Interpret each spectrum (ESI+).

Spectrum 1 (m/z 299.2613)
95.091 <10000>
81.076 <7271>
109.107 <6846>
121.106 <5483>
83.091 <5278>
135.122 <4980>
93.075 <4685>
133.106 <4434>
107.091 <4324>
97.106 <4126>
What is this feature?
The ion is C18H35O3+. A better scan would help confirm this. Much of the strong signal is not assigned to this ion. Eluted at 6.8 min.

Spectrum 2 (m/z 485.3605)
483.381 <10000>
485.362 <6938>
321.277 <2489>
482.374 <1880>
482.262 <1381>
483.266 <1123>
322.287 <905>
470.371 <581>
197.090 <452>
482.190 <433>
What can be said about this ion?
Tentative composition C29H50NaO4+. This ion alone may not settle the call. Much of the strong signal is not assigned to this ion. Eluted at 8.1 min.

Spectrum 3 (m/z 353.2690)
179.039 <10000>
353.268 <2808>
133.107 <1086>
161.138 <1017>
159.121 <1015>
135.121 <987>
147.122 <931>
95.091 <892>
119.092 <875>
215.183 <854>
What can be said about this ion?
Tentative composition C21H37O4+. A better scan would help confirm this. Much of the strong signal is not assigned to this ion. Eluted at 6.4 min.

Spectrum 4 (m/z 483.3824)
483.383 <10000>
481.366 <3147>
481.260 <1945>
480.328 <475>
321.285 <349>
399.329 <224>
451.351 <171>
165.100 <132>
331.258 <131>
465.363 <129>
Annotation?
Tentative composition C30H52NaO3+. A better scan would help confirm this. Eluted at 8.1 min.

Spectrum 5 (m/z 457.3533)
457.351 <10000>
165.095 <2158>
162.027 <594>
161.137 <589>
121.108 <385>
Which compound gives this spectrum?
Tentative composition C26H49O6+. A better scan would help confirm this. Eluted at 8.0 min.

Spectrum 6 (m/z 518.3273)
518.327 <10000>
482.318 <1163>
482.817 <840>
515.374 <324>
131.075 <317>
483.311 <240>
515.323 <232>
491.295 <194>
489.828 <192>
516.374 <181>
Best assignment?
Tentative composition C26H49NO7P+. A better scan would help confirm this. Eluted at 7.1 min.

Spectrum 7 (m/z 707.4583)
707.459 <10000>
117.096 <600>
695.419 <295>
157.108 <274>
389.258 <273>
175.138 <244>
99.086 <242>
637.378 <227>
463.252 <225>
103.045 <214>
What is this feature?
Tentative composition C34H68NaO13+. A better scan would help confirm this. Eluted at 8.1 min.

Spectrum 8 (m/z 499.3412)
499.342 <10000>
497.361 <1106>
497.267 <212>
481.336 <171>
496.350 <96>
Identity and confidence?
Tentative composition C29H48NaO5+. A better scan would help confirm this. Eluted at 8.1 min.

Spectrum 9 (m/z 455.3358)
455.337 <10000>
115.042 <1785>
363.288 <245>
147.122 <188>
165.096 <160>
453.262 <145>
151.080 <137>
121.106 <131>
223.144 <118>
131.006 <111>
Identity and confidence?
The ion is C24H48NaO6+. A better scan would help confirm this. Eluted at 7.3 min.

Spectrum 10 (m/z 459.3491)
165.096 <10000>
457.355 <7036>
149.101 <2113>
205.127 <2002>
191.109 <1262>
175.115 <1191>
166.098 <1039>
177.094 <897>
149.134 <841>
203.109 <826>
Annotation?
The ion is C29H47O4+. A better scan would help confirm this. Much of the strong signal is not assigned to this ion. Eluted at 8.1 min.

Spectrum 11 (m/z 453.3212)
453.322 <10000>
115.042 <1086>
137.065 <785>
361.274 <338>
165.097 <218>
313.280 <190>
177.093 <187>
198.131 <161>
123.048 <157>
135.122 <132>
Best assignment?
The ion is C24H46NaO6+. A better scan would help confirm this. Eluted at 6.9 min.

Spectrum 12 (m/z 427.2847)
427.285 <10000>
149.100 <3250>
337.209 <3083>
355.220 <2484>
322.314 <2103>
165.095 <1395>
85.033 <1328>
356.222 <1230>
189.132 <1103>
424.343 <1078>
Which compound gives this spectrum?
Tentative composition C25H40NaO4+. This ion alone may not settle the call. Much of the strong signal is not assigned to this ion. Eluted at 6.8 min.

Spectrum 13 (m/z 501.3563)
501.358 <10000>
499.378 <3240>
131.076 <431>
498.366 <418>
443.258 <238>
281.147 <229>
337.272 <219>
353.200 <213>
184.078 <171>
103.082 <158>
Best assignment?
Tentative composition C29H50NaO5+. This ion alone may not settle the call. Eluted at 6.8 min.

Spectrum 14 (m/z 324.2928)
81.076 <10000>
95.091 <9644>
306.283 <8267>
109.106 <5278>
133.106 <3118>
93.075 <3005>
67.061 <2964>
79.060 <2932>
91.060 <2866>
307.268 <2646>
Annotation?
Tentative composition C20H38NO2+. A better scan would help confirm this. Much of the strong signal is not assigned to this ion. Eluted at 7.3 min.

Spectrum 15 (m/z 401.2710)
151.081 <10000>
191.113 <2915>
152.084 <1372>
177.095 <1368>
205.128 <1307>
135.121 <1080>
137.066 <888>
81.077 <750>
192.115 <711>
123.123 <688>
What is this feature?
Tentative composition C25H37O4+. Much of the strong signal is not assigned to this ion. Eluted at 7.2 min.

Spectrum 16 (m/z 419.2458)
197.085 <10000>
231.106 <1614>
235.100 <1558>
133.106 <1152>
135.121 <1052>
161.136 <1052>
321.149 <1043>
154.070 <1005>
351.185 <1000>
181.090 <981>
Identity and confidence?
Tentative composition C24H35O6+. A better scan would help confirm this. Much of the strong signal is not assigned to this ion. Eluted at 7.0 min.

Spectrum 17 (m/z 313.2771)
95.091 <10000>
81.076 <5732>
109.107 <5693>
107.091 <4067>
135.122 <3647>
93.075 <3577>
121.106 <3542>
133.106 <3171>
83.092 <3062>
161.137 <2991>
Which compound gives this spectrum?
Tentative composition C19H37O3+. A better scan would help confirm this. Much of the strong signal is not assigned to this ion. Eluted at 7.7 min.

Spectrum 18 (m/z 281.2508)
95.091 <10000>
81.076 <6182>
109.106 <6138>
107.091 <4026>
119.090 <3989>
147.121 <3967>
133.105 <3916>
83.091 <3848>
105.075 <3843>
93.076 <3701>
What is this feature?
Tentative composition C18H33O2+. A better scan would help confirm this. Much of the strong signal is not assigned to this ion. Eluted at 6.8 min.

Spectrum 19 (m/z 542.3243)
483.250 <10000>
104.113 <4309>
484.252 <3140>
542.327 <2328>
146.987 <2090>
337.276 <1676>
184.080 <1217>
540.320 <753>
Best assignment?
A weak lead: LPC 18:2, C26H50NO7P, [M+Na]+. A better scan would help confirm this. (p = 0.67). Eluted at 6.5 min.
Peak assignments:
- 483.250 C23H41NaO7P+
- 542.327 C26H50NNaO7P+ (precursor)

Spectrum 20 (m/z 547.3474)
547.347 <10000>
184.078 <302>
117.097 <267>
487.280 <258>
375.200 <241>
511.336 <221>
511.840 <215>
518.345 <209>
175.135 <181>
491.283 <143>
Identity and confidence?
Mass differences fit C4H8 to 491.283. Eluted at 7.4 min.

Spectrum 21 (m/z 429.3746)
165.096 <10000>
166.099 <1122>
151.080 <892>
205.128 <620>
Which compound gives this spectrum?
Tentative composition C29H49O2+. A better scan would help confirm this. Much of the strong signal is not assigned to this ion. Eluted at 7.4 min.

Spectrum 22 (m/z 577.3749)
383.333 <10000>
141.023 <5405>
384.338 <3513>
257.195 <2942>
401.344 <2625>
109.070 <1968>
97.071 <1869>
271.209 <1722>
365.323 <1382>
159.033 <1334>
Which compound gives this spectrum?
Ion C33H53O8+, likely [M+H]+ of C33H52O8; structure open. Likely class: Steroids and steroid derivatives. (p = 0.86). Eluted at 6.5 min.
Peak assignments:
- 271.209 C19H27O+
- 365.323 C27H41+
- 383.333 C27H43O+
- 401.344 C27H45O2+

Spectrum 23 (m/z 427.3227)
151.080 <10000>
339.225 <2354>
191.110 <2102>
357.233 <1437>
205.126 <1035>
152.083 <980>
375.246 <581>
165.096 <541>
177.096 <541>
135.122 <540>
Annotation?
Ion C28H43O3+, likely [M+H]+ of C28H42O3; structure open. Much of the strong signal is not assigned to this ion. Eluted at 7.2 min.

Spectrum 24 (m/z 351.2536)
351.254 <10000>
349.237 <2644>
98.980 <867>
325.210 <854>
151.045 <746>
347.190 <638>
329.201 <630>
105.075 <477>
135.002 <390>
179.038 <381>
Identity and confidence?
The ion is C19H36NaO4+. This ion alone may not settle the call. Eluted at 6.6 min.

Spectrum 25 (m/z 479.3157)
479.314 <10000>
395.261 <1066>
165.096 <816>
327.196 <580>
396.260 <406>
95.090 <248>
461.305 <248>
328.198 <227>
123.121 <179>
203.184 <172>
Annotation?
Ion C29H44NaO4+, likely [M+Na]+ of C29H44O4; structure open. (p = 0.75). Eluted at 7.6 min.
Peak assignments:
- 461.305 C29H42NaO3+
- 479.314 C29H44NaO4+ (precursor)
Candidates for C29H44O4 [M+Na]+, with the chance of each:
- 0.08 CC(C)=CC(O)C(O)C(C)=CCCC(C)=CCCC1(C)CCc2c(C)c(O)c(C)c(C)c2O1 (in silico)
- 0.04 CC(=CCCC(C)=CCCC1(C)CCc2c(C)c(O)c(C)c(C)c2O1)CCC=C(CO)CO
- 0.88 none of these

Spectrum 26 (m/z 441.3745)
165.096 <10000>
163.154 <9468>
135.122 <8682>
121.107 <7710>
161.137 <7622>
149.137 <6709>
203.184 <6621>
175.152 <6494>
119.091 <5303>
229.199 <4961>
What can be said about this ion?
The ion is C30H49O2+. A better scan would help confirm this. Much of the strong signal is not assigned to this ion. Eluted at 7.6 min.

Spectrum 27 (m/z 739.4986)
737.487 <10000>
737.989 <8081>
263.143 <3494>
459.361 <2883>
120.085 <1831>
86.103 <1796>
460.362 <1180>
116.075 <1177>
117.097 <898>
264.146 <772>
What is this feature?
Tentative composition C42H67N4O7+. A better scan would help confirm this. Eluted at 7.9 min.

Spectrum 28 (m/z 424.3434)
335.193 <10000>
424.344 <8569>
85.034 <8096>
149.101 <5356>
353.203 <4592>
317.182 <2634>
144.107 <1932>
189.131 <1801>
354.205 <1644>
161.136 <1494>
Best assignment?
Tentative composition C25H46NO4+. Much of the strong signal is not assigned to this ion. Eluted at 6.7 min.

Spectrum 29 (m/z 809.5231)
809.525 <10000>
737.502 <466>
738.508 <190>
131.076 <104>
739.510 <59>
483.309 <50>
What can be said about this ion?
Tentative composition C39H78NaO15+. This ion alone may not settle the call. (p = 0.69). Eluted at 6.6 min.

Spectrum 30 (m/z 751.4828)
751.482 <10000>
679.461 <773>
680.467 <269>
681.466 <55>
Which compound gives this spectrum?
Tentative composition C36H72NaO14+. This ion alone may not settle the call. (p = 0.80). Eluted at 6.3 min.

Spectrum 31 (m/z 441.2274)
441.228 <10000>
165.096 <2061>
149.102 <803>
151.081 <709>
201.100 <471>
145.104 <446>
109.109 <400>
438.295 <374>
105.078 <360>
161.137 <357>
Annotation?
The ion is C24H34NaO6+. A better scan would help confirm this. Eluted at 7.0 min.

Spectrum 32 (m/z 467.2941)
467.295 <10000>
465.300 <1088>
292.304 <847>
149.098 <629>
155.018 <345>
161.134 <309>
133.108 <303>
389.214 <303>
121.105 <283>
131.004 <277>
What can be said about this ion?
By mass alone: 161.134 C12H17+. Eluted at 6.9 min.

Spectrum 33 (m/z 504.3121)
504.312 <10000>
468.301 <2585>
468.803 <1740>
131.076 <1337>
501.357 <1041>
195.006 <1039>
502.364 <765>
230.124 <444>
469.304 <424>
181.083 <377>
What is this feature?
Tentative composition C25H47NO7P+. Possibly formed in the source. Eluted at 6.6 min.

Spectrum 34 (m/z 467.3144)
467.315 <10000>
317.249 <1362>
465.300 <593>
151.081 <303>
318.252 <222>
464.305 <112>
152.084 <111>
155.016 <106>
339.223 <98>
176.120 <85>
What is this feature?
Tentative composition C28H44NaO4+. A better scan would help confirm this. (p = 0.77). Eluted at 7.2 min.

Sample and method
Species: Mus musculus
Instrument: impact
Material: feces
Health: healthy
Treatment: uninfected control
Time: day 7 post-infection
Extract: 50% methanol
Latitude and longitude as deposited: 32.84 N, 117.26 W
Method: LC-MS C18 positive ESI, maXis Impact
Infection phase: post
Accession: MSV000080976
